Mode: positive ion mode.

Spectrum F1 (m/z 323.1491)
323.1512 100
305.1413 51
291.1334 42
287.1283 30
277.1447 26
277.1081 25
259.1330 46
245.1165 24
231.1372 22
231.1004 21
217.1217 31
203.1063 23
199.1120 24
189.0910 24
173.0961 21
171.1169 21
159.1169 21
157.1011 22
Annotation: Neutral losses: 2 H2O to 287.1283, CH2O2 to 277.1447, C2H6O to 277.1081, CH2O2 + H2O to 259.1330. Small ions: 171.1169 C13H15+, 159.1169 C12H15+, 157.1011 C12H13+. RT 4.8 min.

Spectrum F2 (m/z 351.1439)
351.1460 100 C18H23O7+ (precursor)
333.1743 18
333.1371 46
319.1277 18
315.1611 16
315.1239 28 C18H19O5+
305.1409 28
287.1292 40
273.1147 15
269.1182 20 C17H17O3+
259.1323 24 C16H19O3+
245.1158 19
241.1222 23 C16H17O2+
227.1073 18 C15H15O2+
217.1221 15 C14H17O2+
199.1118 19 C14H15O+
171.1171 16 C13H15+
157.1014 17 C12H13+
Annotation: C18H23O7+; most likely C18H22O7 as [M+H]+. No structure assigned. Estimated probability 0.92. RT 4.7 min.

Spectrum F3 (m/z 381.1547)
381.1557 100 C19H25O8+ (precursor)
364.1823 21
363.1455 53
349.1392 58
345.1342 39 C19H21O6+
335.1496 24 C18H23O6+
327.1224 19 C19H19O5+
317.1393 37 C18H21O5+
317.1099 35
303.1243 23
299.1281 39 C18H19O4+
289.1108 20
285.1120 23 C17H17O4+
271.1330 27 C17H19O3+
257.1169 28 C16H17O3+
253.1227 21 C17H17O2+
229.1222 29 C15H17O2+
215.1067 25 C14H15O2+
Annotation: C19H25O8+; most likely C19H24O8 as [M+H]+. No structure assigned. Estimated probability 0.93. RT 4.6 min.

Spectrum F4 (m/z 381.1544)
381.1547 100 C19H25O8+ (precursor)
363.1454 56
349.1382 41
345.1340 39 C19H21O6+
335.1505 27
317.1389 51 C18H21O5+
303.1237 24 C17H19O5+
299.1280 41 C18H19O4+
289.1435 22 C17H21O4+
275.1283 22 C16H19O4+
271.1329 34 C17H19O3+
257.1169 30 C16H17O3+
243.1381 20 C16H19O2+
239.1072 20 C16H15O2+
229.1217 21 C15H17O2+
215.1072 23 C14H15O2+
187.1119 20 C13H15O+
173.0961 21 C12H13O+
Annotation: C19H25O8+; most likely C19H24O8 as [M+H]+. No structure assigned. Estimated probability 0.94. RT 4.8 min.

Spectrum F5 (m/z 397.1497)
397.1488 100 C19H25O9+ (precursor)
379.1865 30
379.1370 68
361.1292 63 C19H21O7+
351.1447 33 C18H23O7+
343.1181 31 C19H19O6+
333.1346 62
319.1194 32
315.1595 31
315.1234 48 C18H19O5+
287.1281 51 C17H19O4+
273.1123 36 C16H17O4+
269.1177 33 C17H17O3+
245.1174 35 C15H17O3+
241.1218 34 C16H17O2+
229.1222 30 C15H17O2+
227.1077 30 C15H15O2+
157.1012 32 C12H13+
Annotation: C19H25O9+; most likely C19H24O9 as [M+H]+. No structure assigned. Estimated probability 0.96. RT 4.5 min.

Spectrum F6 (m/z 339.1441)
339.1458 100 C17H23O7+ (precursor)
322.1309 24
321.1359 61
307.1279 29
303.1237 39 C17H19O5+
293.1396 35
275.1283 56 C16H19O4+
261.1139 24
257.1173 38 C16H17O3+
233.1164 27 C14H17O3+
229.1221 37 C15H17O2+
215.1065 33 C14H15O2+
201.0909 26 C13H13O2+
191.1068 22 C12H15O2+
187.1118 27 C13H15O+
173.0965 23 C12H13O+
159.0475 23
111.0441 23 C6H7O2+
Annotation: C17H23O7+; most likely C17H22O7 as [M+H]+. No structure assigned. Estimated probability 0.94. RT 4.5 min.

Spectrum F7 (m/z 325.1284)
325.1273 100 C16H21O7+ (precursor)
307.1192 45
289.1440 21
289.1079 29 C16H17O5+
279.1220 35 C15H19O5+
261.1115 42 C15H17O4+
247.0955 28
243.1014 23 C15H15O3+
233.1167 30 C14H17O3+
219.1007 24
217.1221 18 C14H17O2+
215.1069 25 C14H15O2+
205.0845 20
201.0909 26 C13H13O2+
191.1068 20 C12H15O2+
187.1121 21 C13H15O+
173.0964 28 C12H13O+
145.1011 18 C11H13+
Annotation: C16H21O7+; most likely C16H20O7 as [M+H]+. No structure assigned. Estimated probability 0.84. RT 4.5 min.

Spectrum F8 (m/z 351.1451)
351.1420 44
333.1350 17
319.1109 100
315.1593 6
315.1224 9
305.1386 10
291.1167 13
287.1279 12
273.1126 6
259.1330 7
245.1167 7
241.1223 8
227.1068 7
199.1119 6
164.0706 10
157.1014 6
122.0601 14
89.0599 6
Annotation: C18H23O7+; most likely C18H22O7 as [M+H]+. No structure assigned. Some main peaks are unassigned, so the spectrum may be mixed. RT 4.9 min.

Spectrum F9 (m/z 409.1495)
409.1477 100 C20H25O9+ (precursor)
391.1802 19
391.1367 46
373.1716 16
373.1244 25
363.1450 23 C19H23O7+
345.1343 31 C19H21O6+
327.1231 26 C19H19O5+
317.1397 16
313.1070 16 C18H17O5+
299.1286 26 C18H19O4+
285.1128 19 C17H17O4+
271.1335 16 C17H19O3+
257.1172 20 C16H17O3+
255.1391 16
215.1071 15 C14H15O2+
171.1163 16 C13H15+
145.1013 15 C11H13+
Annotation: C20H25O9+; most likely C20H24O9 as [M+H]+. No structure assigned. Estimated probability 0.92. RT 4.7 min.

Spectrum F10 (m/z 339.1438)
339.1440 100 C17H23O7+ (precursor)
321.1350 69
307.1273 37
303.1227 46 C17H19O5+
293.1388 42 C16H21O5+
289.1185 29
275.1277 67 C16H19O4+
261.1133 31
257.1173 45 C16H17O3+
247.1326 30 C15H19O3+
243.1008 26 C15H15O3+
233.1167 35 C14H17O3+
229.1225 39 C15H17O2+
215.1069 43 C14H15O2+
187.1118 41 C13H15O+
173.0962 32 C12H13O+
157.1012 26 C12H13+
145.1014 26 C11H13+
Annotation: C17H23O7+; most likely C17H22O7 as [M+H]+. No structure assigned. Estimated probability 0.93. RT 4.7 min.

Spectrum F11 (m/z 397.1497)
397.1476 100 C19H25O9+ (precursor)
379.1365 35
365.1271 18
361.1684 18
361.1258 32
351.1443 27 C18H23O7+
343.1217 17
333.1343 33 C18H21O6+
319.1196 19
315.1595 18
315.1231 29 C18H19O5+
287.1281 31 C17H19O4+
273.1126 25 C16H17O4+
269.1172 21 C17H17O3+
259.1326 17 C16H19O3+
241.1232 23 C16H17O2+
227.1079 18
217.0863 18 C13H13O3+
Annotation: C19H25O9+; most likely C19H24O9 as [M+H]+. No structure assigned. Estimated probability 0.95. RT 4.7 min.

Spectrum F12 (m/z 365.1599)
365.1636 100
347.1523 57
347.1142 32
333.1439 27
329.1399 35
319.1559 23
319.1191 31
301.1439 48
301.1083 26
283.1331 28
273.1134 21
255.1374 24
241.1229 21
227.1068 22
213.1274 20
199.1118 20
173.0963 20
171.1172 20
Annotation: Neutral losses: 2 H2O to 329.1399, C2H6O to 319.1191, CH2O2 + H2O to 301.1439. Small ions: 171.1172 C13H15+. RT 4.6 min.

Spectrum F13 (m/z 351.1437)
351.1456 100 C18H23O7+ (precursor)
333.1368 45
319.1293 45
315.1230 23 C18H19O5+
305.1394 28 C17H21O5+
291.1259 14
287.1285 37 C17H19O4+
273.1150 14
269.1176 22 C17H17O3+
259.1337 18 C16H19O3+
245.1167 21 C15H17O3+
241.1223 19 C16H17O2+
227.1063 19 C15H15O2+
203.1064 14 C13H15O2+
199.1115 17 C14H15O+
185.0959 14 C13H13O+
166.0864 29
157.1012 13 C12H13+
Annotation: C18H23O7+; most likely C18H22O7 as [M+H]+. No structure assigned. Estimated probability 0.92. RT 4.6 min.

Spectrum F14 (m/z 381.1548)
381.1548 100 C19H25O8+ (precursor)
363.1454 62
349.1346 21
345.1335 50 C19H21O6+
335.1505 29
317.1389 55 C18H21O5+
303.1237 25 C17H19O5+
299.1283 33 C18H19O4+
289.1441 22 C17H21O4+
285.1126 20 C17H17O4+
275.1281 23 C16H19O4+
271.1331 40 C17H19O3+
257.1173 30 C16H17O3+
243.1379 21 C16H19O2+
229.1223 30 C15H17O2+
215.1064 22 C14H15O2+
201.0912 20 C13H13O2+
171.1169 19 C13H15+
Annotation: C19H25O8+; most likely C19H24O8 as [M+H]+. No structure assigned. Estimated probability 0.94. RT 4.9 min.

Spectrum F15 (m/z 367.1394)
367.1385 100 C18H23O8+ (precursor)
349.1696 23
349.1306 55
335.1229 24
331.1548 26
331.1180 33 C18H19O6+
321.1355 24
303.1234 46 C17H19O5+
289.1094 22
285.1487 21
285.1127 31 C17H17O4+
261.1125 21 C15H17O4+
257.1176 33 C16H17O3+
243.1013 22 C15H15O3+
229.1224 24 C15H17O2+
215.1068 30 C14H15O2+
213.1271 21 C15H17O+
173.0962 22 C12H13O+
Annotation: C18H23O8+; most likely C18H22O8 as [M+H]+. No structure assigned. Estimated probability 0.88. RT 4.5 min.

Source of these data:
Source given for the study: environmental samples
Acquired on: Q Exactive
Preparation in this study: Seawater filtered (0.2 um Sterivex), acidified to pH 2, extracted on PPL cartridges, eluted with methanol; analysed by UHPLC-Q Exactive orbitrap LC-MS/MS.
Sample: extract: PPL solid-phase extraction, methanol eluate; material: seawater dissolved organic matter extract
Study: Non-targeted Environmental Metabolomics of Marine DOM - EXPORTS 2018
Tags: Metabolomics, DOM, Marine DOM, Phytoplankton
